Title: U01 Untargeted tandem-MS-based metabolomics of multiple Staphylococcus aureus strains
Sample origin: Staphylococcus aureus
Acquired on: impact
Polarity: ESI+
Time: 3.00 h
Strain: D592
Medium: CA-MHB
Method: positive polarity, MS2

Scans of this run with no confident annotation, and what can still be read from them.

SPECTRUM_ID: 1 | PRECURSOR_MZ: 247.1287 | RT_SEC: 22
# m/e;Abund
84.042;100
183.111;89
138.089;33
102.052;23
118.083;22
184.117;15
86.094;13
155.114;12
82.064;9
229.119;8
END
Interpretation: Composition C10H19N2O5+; not identified further. A better scan would help confirm this.

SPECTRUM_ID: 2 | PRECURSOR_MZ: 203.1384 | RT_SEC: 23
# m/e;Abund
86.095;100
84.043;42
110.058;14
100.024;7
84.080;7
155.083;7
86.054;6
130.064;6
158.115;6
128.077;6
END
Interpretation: Ion C9H19N2O3+, likely [M+H]+ of C9H18N2O3; structure open. Class: Carboxylic acids and derivatives. (p = 0.76).
Annotated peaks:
84.043 = C4H6NO+
84.080 = C5H10N+
86.095 = C5H12N+
110.058 = C6H8NO+
Chance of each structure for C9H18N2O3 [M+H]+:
Leu-ala, CC(C)CC(N)C(=O)NC(C)C(=O)O 0.10
H-Beta-Ala-Leu-OH, CC(C)CC(NC(=O)CCN)C(=O)O 0.04
Ala-Ile, CCC(C)C(NC(=O)C(C)N)C(=O)O 0.04
other 0.82

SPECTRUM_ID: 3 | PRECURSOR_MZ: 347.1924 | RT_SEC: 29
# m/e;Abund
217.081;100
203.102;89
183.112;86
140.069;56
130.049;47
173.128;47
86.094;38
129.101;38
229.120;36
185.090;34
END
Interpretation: Ion C14H27N4O6+, likely [M+H]+ of C14H26N4O6; structure open. (p = 0.82).
Annotated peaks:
129.101 = C6H13N2O+
130.049 = C5H8NO3+
173.128 = C8H17N2O2+
183.112 = C9H15N2O2+
185.090 = C8H13N2O3+
203.102 = C8H15N2O4+
217.081 = C8H13N2O5+

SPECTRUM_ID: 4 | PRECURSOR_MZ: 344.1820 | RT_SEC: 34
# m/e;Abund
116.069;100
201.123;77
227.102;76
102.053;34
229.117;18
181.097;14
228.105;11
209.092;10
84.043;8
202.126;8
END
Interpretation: [M+H]+ of C15H25N3O6; a weak lead is Glu-Val-Pro, CC(C)C(NC(=O)C(N)CCC(=O)O)C(=O)N1CCCC1C(=O)O or something close to it. Class: Carboxylic acids and derivatives. (p = 0.56).
Annotated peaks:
84.043 = C4H6NO+
102.053 = C4H8NO2+
116.069 = C5H10NO2+
181.097 = C9H13N2O2+
201.123 = C9H17N2O3+
209.092 = C10H13N2O3+
227.102 = C10H15N2O4+
229.117 = C10H17N2O4+
Chance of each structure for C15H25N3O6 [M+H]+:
Glu-Val-Pro, CC(C)C(NC(=O)C(N)CCC(=O)O)C(=O)N1CCCC1C(=O)O 0.56
other 0.44

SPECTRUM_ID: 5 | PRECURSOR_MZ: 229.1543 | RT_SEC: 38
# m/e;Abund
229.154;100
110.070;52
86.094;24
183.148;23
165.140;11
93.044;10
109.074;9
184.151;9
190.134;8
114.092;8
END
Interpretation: Composition C11H21N2O3+; not identified further. A better scan would help confirm this.

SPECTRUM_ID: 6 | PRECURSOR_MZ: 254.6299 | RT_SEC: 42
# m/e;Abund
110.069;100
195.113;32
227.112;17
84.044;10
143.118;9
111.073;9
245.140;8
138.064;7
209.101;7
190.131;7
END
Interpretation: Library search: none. Formula: undetermined.

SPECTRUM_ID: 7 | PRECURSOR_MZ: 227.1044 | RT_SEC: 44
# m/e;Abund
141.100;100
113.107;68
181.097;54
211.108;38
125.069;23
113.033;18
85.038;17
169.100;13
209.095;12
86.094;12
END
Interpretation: Ion C10H15N2O4+, likely [M+H]+ of C10H14N2O4; structure open. Class: Carboxylic acids and derivatives. A better scan would help confirm this. (p = 0.83).
Annotated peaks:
85.038 = C3H5N2O+
113.033 = C4H5N2O2+
113.107 = C6H13N2+
141.100 = C7H13N2O+
181.097 = C9H13N2O2+
Chance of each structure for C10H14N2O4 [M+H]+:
Cyclo(Pro-Glu), O=C(O)CCC1NC(=O)C2CCCN2C1=O 0.40
other 0.60

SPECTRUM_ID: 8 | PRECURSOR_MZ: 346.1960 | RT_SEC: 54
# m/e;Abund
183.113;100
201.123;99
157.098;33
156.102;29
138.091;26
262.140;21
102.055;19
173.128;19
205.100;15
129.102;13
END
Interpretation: Ion C15H28N3O6+, likely [M+H]+ of C15H27N3O6; structure open. (p = 0.84).
Annotated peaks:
102.055 = C4H8NO2+
129.102 = C6H13N2O+
138.091 = C8H12NO+
156.102 = C8H14NO2+
157.098 = C7H13N2O2+
173.128 = C8H17N2O2+
183.113 = C9H15N2O2+
201.123 = C9H17N2O3+
Chance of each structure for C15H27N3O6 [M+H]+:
Glu-Val-Val, CC(C)C(NC(=O)C(NC(=O)C(N)CCC(=O)O)C(C)C)C(=O)O 0.47
other 0.53
